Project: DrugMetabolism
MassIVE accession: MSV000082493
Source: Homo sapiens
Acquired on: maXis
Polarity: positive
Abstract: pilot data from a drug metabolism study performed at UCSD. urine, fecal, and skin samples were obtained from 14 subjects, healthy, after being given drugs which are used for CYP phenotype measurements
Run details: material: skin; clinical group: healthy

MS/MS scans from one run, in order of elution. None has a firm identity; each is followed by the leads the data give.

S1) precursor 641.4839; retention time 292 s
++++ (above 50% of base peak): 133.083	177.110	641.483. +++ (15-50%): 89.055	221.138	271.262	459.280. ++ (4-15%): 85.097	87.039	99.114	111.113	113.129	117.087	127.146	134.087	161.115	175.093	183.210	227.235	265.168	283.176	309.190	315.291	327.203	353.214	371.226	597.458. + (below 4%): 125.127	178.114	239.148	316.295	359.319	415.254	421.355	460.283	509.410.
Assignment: Ion formula C33H69O11+; adduct and structure open.

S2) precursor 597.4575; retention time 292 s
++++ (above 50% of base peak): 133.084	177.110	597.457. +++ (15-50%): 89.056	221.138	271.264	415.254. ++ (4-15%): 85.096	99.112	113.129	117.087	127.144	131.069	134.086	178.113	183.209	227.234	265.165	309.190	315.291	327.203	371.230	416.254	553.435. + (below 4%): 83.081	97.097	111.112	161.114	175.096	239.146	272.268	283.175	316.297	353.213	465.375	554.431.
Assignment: Ion C31H65O10+, likely [M+H]+ of C31H64O10; structure open.

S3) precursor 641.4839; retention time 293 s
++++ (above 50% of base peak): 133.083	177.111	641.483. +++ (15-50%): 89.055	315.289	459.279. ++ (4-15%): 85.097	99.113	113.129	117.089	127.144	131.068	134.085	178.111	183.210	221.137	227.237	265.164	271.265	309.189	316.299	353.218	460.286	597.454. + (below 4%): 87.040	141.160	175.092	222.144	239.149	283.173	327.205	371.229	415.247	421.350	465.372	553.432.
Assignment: Best ion formula, uncertain: C33H69O11+. A better scan would help confirm this.

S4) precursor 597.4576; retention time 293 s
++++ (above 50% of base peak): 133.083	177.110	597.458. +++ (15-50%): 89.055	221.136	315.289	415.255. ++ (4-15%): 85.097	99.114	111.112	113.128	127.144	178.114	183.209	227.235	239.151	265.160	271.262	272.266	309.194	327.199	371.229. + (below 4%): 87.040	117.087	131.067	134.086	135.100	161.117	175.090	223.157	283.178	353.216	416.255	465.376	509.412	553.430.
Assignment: Ion C31H65O10+, likely [M+H]+ of C31H64O10; structure open.

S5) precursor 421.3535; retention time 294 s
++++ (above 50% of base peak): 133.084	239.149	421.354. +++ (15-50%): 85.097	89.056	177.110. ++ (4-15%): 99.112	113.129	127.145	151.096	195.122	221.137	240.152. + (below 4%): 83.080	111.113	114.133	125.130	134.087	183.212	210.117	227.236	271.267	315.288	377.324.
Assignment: Ion formula C23H49O6+; adduct and structure open. A better scan would help confirm this.

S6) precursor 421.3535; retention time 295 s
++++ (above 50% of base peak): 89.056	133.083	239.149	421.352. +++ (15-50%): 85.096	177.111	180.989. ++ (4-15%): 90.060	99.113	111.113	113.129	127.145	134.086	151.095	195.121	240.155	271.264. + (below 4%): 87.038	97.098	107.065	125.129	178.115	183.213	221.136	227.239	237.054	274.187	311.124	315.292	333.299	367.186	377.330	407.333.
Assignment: Ion formula C23H49O6+; adduct and structure open. A better scan would help confirm this.

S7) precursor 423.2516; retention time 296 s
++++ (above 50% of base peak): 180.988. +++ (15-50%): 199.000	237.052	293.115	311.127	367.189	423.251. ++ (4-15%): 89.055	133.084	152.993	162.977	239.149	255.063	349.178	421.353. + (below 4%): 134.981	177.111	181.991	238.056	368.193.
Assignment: Likely dibutyl 2-dibutoxyphosphorylbutanedioate, CCCCOC(=O)CC(C(=O)OCCCC)P(=O)(OCCCC)OCCCC (C20H39O7P, [M+H]+).
Candidates for C20H39O7P [M+H]+, with the chance of each: dibutyl 2-dibutoxyphosphorylbutanedioate, CCCCOC(=O)CC(C(=O)OCCCC)P(=O)(OCCCC)OCCCC, p=0.76 | not listed, p=0.24
Assigned peaks: m/z 133.084 C6H13O3+ | m/z 152.993 C3H6O5P+ | m/z 162.977 C4H4O5P+ | m/z 180.988 C4H6O6P+ | m/z 237.052 C8H14O6P+ | m/z 255.063 C8H16O7P+ | m/z 293.115 C12H22O6P+ | m/z 311.127 C12H24O7P+ | m/z 349.178 C16H30O6P+ (C4H10O lost) | m/z 367.189 C16H32O7P+ (C4H8 lost) | m/z 423.251 C20H40O7P+ (precursor)

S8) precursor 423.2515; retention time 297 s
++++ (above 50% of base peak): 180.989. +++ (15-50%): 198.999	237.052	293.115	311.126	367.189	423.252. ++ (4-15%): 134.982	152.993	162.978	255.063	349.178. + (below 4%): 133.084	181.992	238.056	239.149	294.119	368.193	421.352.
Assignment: Likely dibutyl 2-dibutoxyphosphorylbutanedioate, CCCCOC(=O)CC(C(=O)OCCCC)P(=O)(OCCCC)OCCCC (C20H39O7P, [M+H]+).
Candidates for C20H39O7P [M+H]+, with the chance of each: dibutyl 2-dibutoxyphosphorylbutanedioate, CCCCOC(=O)CC(C(=O)OCCCC)P(=O)(OCCCC)OCCCC, p=0.76 | not listed, p=0.24
Assigned peaks: m/z 134.982 C3H4O4P+ | m/z 152.993 C3H6O5P+ | m/z 162.978 C4H4O5P+ | m/z 180.989 C4H6O6P+ | m/z 198.999 C4H8O7P+ | m/z 237.052 C8H14O6P+ | m/z 255.063 C8H16O7P+ | m/z 293.115 C12H22O6P+ | m/z 311.126 C12H24O7P+ | m/z 349.178 C16H30O6P+ (C4H10O lost) | m/z 367.189 C16H32O7P+ (C4H8 lost) | m/z 423.252 C20H40O7P+ (precursor)

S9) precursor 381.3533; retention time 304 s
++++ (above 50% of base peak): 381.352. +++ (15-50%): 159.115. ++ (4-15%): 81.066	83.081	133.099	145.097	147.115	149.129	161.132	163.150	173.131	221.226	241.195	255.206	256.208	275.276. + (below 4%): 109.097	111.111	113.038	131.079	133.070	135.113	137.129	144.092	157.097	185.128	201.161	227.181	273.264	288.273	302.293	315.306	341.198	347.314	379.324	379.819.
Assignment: Best ion formula, uncertain: C28H45+. A better scan would help confirm this.

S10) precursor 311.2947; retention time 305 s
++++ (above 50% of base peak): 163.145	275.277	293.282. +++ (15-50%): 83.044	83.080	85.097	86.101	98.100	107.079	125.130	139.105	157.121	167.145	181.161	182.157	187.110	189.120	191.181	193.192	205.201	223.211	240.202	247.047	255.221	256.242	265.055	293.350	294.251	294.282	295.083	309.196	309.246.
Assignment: Best ion formula, uncertain: C20H39O2+.

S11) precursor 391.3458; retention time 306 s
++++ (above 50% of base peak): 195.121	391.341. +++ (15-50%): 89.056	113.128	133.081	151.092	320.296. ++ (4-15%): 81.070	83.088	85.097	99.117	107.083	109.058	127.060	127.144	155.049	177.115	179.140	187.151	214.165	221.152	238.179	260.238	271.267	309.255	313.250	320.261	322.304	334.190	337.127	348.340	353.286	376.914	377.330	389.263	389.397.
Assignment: Best ion formula, uncertain: C22H47O5+. A better scan would help confirm this.

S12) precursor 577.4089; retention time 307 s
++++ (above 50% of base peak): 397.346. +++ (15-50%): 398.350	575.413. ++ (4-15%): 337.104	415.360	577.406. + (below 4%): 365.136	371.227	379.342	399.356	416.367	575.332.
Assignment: Best ion formula, uncertain: C34H57O7+. A better scan would help confirm this.
Candidates for C34H56O7 [M+H]+, with the chance of each: CC1CCC2(CC3CC4C5CCC6CC(OC7OC(CO)C(O)C(O)C7O)CCC6(C)C5CCC4(C)C3C2C)OC1, p=0.16 | CC(C)C(C)CCC(C)C1CCC2C3CC=C4CC(OC5OC(CO)C(O)C(O)C5O)CCC4(C)C3C(=O)CC12C, p=0.10 | not listed, p=0.74
Assigned peaks: m/z 397.346 C28H45O+ | m/z 577.406 C34H57O7+ (precursor)

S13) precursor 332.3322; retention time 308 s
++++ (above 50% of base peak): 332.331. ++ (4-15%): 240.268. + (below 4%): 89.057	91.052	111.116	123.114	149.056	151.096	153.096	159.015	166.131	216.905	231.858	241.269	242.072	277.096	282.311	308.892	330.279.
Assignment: Likely Benzyl-dimethyl-tetradecylammonium, CCCCCCCCCCCCCC[N+](C)(C)Cc1ccccc1 or a close isomer (C23H42N, [M]+).

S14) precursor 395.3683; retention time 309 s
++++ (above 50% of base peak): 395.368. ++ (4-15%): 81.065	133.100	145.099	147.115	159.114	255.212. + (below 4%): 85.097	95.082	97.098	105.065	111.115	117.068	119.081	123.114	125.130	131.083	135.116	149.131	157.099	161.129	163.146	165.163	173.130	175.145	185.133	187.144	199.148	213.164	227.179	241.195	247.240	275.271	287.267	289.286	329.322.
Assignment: Best ion formula, uncertain: C29H47+.
Candidates, with the chance of each: Ikshusterol, CCC(CCC(C)C1CCC2C3C(O)C=C4CC(O)CCC4(C)C3CCC12C)C(C)C as [M+H-2H2O]+, p=0.19 | Stigmast-4-ene-3,6-diol, CCC(CCC(C)C1CCC2C3CC(O)C4=CC(O)CCC4(C)C3CCC12C)C(C)C as [M+H-2H2O]+, p=0.04 | CCC(CCC(C)C1CCC2C3C=CC4=CC=CCC4(C)C3CCC12C)C(C)C as [M+H]+, p=0.04 | not listed, p=0.73
Assigned peaks: m/z 111.115 C8H15+ | m/z 117.068 C9H9+ | m/z 131.083 C10H11+ | m/z 133.100 C10H13+ | m/z 135.116 C10H15+ | m/z 145.099 C11H13+ | m/z 147.115 C11H15+ | m/z 149.131 C11H17+ | m/z 157.099 C12H13+ | m/z 163.146 C12H19+ | m/z 165.163 C12H21+ | m/z 173.130 C13H17+ | m/z 185.133 C14H17+ | m/z 199.148 C15H19+ | m/z 213.164 C16H21+ | m/z 227.179 C17H23+ | m/z 241.195 C18H25+ | m/z 247.240 C18H31+ | m/z 255.212 C19H27+ | m/z 275.271 C20H35+ | m/z 289.286 C21H37+ | m/z 329.322 C24H41+ (C5H6 lost) | m/z 395.368 C29H47+ (precursor)

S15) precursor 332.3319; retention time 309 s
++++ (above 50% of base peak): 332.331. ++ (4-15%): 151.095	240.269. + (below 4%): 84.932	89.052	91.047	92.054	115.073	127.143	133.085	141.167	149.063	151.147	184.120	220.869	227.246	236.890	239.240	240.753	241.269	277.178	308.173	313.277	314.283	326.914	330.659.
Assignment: [M]+ of C23H42N; a weak lead is Benzyl-dimethyl-tetradecylammonium, CCCCCCCCCCCCCC[N+](C)(C)Cc1ccccc1 or something close to it.
Candidates for C23H42N [M]+, with the chance of each: Benzyl-dimethyl-tetradecylammonium, CCCCCCCCCCCCCC[N+](C)(C)Cc1ccccc1, p=0.58 | not listed, p=0.42
Assigned peaks: m/z 151.147 C11H19+ | m/z 240.269 C16H34N+ (C7H8 lost) | m/z 332.331 C23H42N+ (precursor)

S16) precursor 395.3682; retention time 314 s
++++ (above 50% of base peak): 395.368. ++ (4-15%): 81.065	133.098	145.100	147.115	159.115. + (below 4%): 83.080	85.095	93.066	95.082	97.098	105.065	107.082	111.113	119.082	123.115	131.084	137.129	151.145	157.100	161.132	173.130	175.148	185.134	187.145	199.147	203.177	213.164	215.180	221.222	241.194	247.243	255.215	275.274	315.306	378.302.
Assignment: Best ion formula, uncertain: C29H47+.
Candidates, with the chance of each: Ikshusterol, CCC(CCC(C)C1CCC2C3C(O)C=C4CC(O)CCC4(C)C3CCC12C)C(C)C as [M+H-2H2O]+, p=0.19 | Stigmast-4-ene-3,6-diol, CCC(CCC(C)C1CCC2C3CC(O)C4=CC(O)CCC4(C)C3CCC12C)C(C)C as [M+H-2H2O]+, p=0.04 | CCC(CCC(C)C1CCC2C3C=CC4=CC=CCC4(C)C3CCC12C)C(C)C as [M+H]+, p=0.04 | not listed, p=0.73
Assigned peaks: m/z 123.115 C9H15+ | m/z 131.084 C10H11+ | m/z 145.100 C11H13+ | m/z 147.115 C11H15+ | m/z 157.100 C12H13+ | m/z 159.115 C12H15+ | m/z 161.132 C12H17+ | m/z 175.148 C13H19+ | m/z 185.134 C14H17+ | m/z 199.147 C15H19+ | m/z 203.177 C15H23+ | m/z 213.164 C16H21+ | m/z 215.180 C16H23+ | m/z 241.194 C18H25+ | m/z 247.243 C18H31+ | m/z 275.274 C20H35+ | m/z 315.306 C23H39+ (C6H8 lost) | m/z 395.368 C29H47+ (precursor)
